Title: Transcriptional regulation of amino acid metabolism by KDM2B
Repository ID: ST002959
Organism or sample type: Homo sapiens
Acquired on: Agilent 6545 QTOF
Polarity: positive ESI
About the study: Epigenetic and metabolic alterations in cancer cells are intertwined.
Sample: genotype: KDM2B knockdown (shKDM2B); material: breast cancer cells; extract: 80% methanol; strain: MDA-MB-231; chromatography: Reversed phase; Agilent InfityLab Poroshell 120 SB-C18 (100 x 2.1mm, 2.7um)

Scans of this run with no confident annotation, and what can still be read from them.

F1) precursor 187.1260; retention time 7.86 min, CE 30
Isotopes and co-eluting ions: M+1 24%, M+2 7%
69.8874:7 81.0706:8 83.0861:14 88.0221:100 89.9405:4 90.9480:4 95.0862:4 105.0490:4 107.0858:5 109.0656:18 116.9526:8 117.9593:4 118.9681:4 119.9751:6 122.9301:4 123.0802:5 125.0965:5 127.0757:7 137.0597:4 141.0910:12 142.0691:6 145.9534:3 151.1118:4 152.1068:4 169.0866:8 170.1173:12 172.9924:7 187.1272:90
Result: Ion C9H19N2S+, likely [M+H]+ of C9H18N2S; structure open. (p = 0.72).
Assigned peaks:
- 187.1272 = C9H19N2S+ (precursor)
- 142.0691 = C7H12NS+ loss of C2H7N
- 107.0858 = C8H11+ loss of CH8N2S
- 105.0490 = C3H9N2S+ loss of C6H10
- 88.0221 = C3H6NS+ loss of C6H13N
- 83.0861 = C6H11+ loss of C3H8N2S
- 81.0706 = C6H9+ loss of C3H10N2S
Candidates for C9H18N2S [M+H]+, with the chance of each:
- 3-cyclohexyl-1,1-dimethylthiourea, CN(C)C(=S)NC1CCCCC1, p=45%
- something else, p=55%

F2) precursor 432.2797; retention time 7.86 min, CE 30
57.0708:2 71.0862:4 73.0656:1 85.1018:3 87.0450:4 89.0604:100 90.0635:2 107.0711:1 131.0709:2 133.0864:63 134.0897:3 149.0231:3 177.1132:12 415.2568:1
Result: Likely Nonaethylene glycol, OCCOCCOCCOCCOCCOCCOCCOCCOCCO (C18H38O10, [M+NH4]+). (p = 0.87).
Assigned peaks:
- 177.1132 = C8H17O4+
- 133.0864 = C6H13O3+
- 89.0604 = C4H9O2+
- 87.0450 = C4H7O2+
Candidates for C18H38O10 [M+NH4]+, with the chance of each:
- Nonaethylene glycol, OCCOCCOCCOCCOCCOCCOCCOCCOCCO, p=87%
- something else, p=13%

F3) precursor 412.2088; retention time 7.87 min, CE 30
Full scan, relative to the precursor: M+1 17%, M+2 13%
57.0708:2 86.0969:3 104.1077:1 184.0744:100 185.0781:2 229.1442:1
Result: Tentatively the lipid LPC 9:1;O (C17H34NO8P, [M+H]+). (p = 0.50).
Assigned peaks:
- 184.0744 = C5H15NO4P+

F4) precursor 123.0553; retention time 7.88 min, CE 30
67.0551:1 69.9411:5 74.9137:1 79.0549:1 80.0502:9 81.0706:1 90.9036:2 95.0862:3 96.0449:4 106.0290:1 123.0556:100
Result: [M+H]+ of C6H6N2O; a weak lead is Nicotinamide, NC(=O)c1cccnc1 or something close to it. Likely class: Pyridines and derivatives. (p = 0.61).
Assigned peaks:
- 123.0556 = C6H7N2O+ (precursor)
- 106.0290 = C6H4NO+ loss of NH3
- 96.0449 = C5H6NO+ loss of HCN
- 80.0502 = C5H6N+ loss of HNCO
- 67.0551 = C5H7+ loss of CN2O
Candidates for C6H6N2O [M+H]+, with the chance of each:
- Nicotinamide, NC(=O)c1cccnc1, p=32%
- Isonicotinamide, NC(=O)c1ccncc1, p=18%
- something else, p=50%

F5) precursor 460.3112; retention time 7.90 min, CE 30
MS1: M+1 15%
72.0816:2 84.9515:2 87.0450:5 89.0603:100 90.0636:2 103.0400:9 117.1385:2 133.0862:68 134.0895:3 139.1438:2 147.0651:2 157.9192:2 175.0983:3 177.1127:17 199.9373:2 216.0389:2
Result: [M+NH4]+ of C20H42O10; best candidate, uncertain: PEG-10EO, CCOCCOCCOCCOCCOCCOCCOCCOCCOCCO. (p = 0.52).
Assigned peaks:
- 177.1127 = C8H17O4+
- 133.0862 = C6H13O3+
- 103.0400 = C4H7O3+
- 89.0603 = C4H9O2+
- 87.0450 = C4H7O2+
Candidates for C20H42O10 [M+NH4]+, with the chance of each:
- PEG-10EO, CCOCCOCCOCCOCCOCCOCCOCCOCCOCCO, p=52%
- something else, p=48%

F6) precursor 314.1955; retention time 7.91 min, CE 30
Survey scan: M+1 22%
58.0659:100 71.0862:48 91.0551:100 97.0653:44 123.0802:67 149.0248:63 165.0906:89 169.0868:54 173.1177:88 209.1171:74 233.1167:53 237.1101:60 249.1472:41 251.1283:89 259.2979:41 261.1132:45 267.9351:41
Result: Best ion formula, uncertain: C16H28NO5+. (p = 0.61).
Assigned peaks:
- 251.1283 = C14H19O4+ loss of C2H9NO
- 209.1171 = C12H17O3+ loss of C4H11NO2
- 173.1177 = C9H17O3+ loss of C7H11NO2
- 169.0868 = C9H13O3+ loss of C7H15NO2
- 165.0906 = C10H13O2+ loss of C6H15NO3
- 149.0248 = C8H5O3+ loss of C8H23NO2
- 123.0802 = C8H11O+ loss of C8H17NO4
- 97.0653 = C6H9O+
- 91.0551 = C7H7+
- 71.0862 = C5H11+
- 58.0659 = C3H8N+
Candidates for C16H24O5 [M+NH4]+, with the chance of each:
- c1cc2cc(c1)COCCOCCOCCOCCOC2, p=13%
- something else, p=87%

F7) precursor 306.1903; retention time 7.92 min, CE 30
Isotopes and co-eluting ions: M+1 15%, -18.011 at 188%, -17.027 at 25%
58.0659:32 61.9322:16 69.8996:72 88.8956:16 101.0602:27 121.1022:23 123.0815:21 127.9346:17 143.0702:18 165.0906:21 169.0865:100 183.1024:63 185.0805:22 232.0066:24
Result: Best ion formula, uncertain: C14H28NO6+. This scan alone may not settle the call. Some main peaks are unassigned, so the spectrum may be mixed.

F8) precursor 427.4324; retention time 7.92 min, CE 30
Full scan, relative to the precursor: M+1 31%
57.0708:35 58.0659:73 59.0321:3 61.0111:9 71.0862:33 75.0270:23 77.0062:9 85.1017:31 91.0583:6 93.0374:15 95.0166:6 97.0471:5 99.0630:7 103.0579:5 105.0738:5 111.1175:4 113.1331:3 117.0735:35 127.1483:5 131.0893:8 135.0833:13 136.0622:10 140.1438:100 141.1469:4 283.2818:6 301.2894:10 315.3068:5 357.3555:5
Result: By mass alone: 140.1438 C9H18N+, 136.0622 C5H6N5+, 85.1017 C6H13+, 71.0862 C5H11+.

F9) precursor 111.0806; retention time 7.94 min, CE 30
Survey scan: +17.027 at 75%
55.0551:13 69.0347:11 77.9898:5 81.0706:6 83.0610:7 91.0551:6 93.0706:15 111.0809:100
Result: Ion C7H11O+, likely [M+H]+ of C7H10O; structure open. (p = 0.74).
Assigned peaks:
- 111.0809 = C7H11O+ (precursor)
- 93.0706 = C7H9+ loss of H2O
- 81.0706 = C6H9+ loss of CH2O
- 69.0347 = C4H5O+ loss of C3H6
- 55.0551 = C4H7+ loss of C3H4O
Candidates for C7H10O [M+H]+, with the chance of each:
- 3-methyl-2-cyclohexen-1-one, CC1=CC(=O)CCC1, p=49%
- 3-prop-2-enyl-2,5-dihydrofuran, C=CCC1=CCOC1, p=7%
- 1-(3-methylcyclobuten-1-yl)ethanone, CC(=O)C1=CC(C)C1, p=6%
- something else, p=38%

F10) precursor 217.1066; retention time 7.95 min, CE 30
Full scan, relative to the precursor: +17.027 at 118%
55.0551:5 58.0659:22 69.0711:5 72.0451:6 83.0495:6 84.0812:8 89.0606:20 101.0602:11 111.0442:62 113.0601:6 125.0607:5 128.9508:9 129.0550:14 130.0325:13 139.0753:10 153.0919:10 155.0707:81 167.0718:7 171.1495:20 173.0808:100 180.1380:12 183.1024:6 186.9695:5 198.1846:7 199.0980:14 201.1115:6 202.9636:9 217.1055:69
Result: Precursor loses H2O to 199.0980, CH2O2 + H2O to 153.0919. By mass alone: 155.0707 C8H11O3+, 153.0919 C9H13O2+, 129.0550 C6H9O3+, 113.0601 C6H9O2+, 111.0442 C6H7O2+, 101.0602 C5H9O2+, 84.0812 C5H10N+, 83.0495 C5H7O+, 72.0451 C3H6NO+.

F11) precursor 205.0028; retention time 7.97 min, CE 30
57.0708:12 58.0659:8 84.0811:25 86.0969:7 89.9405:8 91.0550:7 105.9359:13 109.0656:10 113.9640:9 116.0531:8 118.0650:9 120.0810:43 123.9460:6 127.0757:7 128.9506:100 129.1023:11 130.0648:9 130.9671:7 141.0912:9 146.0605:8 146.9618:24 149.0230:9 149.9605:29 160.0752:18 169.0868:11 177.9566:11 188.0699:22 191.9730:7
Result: Reads as iron adduct ion (FeC5H11NO4+). (p = 0.96)

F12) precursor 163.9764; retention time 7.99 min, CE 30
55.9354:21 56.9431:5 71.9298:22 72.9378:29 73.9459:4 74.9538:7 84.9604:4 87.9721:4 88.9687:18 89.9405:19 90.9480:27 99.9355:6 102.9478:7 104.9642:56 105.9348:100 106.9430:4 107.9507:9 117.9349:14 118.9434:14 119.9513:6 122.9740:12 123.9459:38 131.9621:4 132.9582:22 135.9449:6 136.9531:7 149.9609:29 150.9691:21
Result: Likely inorganic or metal-containing ion. (p = 0.80)

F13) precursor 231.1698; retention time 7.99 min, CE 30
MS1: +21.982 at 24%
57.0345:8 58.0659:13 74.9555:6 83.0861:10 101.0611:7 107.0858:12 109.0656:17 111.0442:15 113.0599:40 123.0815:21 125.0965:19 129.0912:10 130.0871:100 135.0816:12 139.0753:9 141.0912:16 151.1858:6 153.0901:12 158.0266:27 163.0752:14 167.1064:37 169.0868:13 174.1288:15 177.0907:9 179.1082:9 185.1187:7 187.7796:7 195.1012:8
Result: By mass alone: 141.0912 C8H13O2+, 130.0871 C6H12NO2+, 129.0912 C7H13O2+, 125.0965 C8H13O+, 113.0599 C6H9O2+, 83.0861 C6H11+.

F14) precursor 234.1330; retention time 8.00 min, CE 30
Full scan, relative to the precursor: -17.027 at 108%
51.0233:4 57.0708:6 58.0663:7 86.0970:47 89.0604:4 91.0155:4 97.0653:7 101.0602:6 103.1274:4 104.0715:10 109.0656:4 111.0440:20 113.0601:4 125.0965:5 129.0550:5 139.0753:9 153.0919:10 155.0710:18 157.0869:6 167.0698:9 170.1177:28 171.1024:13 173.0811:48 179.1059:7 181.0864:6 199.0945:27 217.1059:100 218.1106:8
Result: Ion formula C10H20NO5+; adduct and structure open. (p = 1.00).
Assigned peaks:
- 181.0864 = C10H13O3+ loss of 2 H2O + NH3
- 173.0811 = C8H13O4+ loss of C2H7NO
- 171.1024 = C9H15O3+ loss of CH5NO2
- 170.1177 = C9H16NO2+ loss of CH2O2 + H2O
- 157.0869 = C8H13O3+ loss of C2H7NO2
- 155.0710 = C8H11O3+ loss of C2H9NO2
- 153.0919 = C9H13O2+ loss of CH7NO3
- 139.0753 = C8H11O2+ loss of C2H9NO3
- 129.0550 = C6H9O3+ loss of C4H11NO2
- 125.0965 = C8H13O+ loss of C2H7NO4
- 113.0601 = C6H9O2+ loss of C4H11NO3
- 111.0440 = C6H7O2+ loss of C4H13NO3
- 109.0656 = C7H9O+ loss of C3H11NO4
- 101.0602 = C5H9O2+ loss of C5H11NO3
- 97.0653 = C6H9O+ loss of C4H11NO4
- 89.0604 = C4H9O2+ loss of C6H11NO3
- 57.0708 = C4H9+ loss of C6H11NO5

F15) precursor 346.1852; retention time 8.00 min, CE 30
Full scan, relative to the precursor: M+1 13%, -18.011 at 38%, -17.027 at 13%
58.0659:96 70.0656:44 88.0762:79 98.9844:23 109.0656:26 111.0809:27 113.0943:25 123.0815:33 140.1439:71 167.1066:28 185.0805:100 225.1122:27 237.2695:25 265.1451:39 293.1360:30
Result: Best ion formula, uncertain: C16H28NO7+. (p = 0.53).
Assigned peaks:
- 265.1451 = C15H21O4+ loss of CH7NO3
- 225.1122 = C12H17O4+ loss of C4H11NO3
- 185.0805 = C9H13O4+ loss of C7H15NO3
- 167.1066 = C10H15O2+ loss of C6H13NO5
- 140.1439 = C9H18N+
- 123.0815 = C8H11O+
- 111.0809 = C7H11O+
- 109.0656 = C7H9O+
- 88.0762 = C4H10NO+
- 70.0656 = C4H8N+
- 58.0659 = C3H8N+
